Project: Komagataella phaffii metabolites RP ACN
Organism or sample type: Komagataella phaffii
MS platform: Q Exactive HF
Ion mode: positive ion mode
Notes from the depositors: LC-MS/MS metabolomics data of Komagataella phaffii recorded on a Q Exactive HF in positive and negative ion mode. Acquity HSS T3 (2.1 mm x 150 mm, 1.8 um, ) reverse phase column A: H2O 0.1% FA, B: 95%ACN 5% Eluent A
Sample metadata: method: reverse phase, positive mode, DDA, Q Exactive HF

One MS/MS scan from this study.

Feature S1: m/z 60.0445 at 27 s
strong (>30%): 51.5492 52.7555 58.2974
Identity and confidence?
The ion is C2H6NO+. Possibly formed in the source. Some main peaks are unassigned, so the spectrum may be mixed.
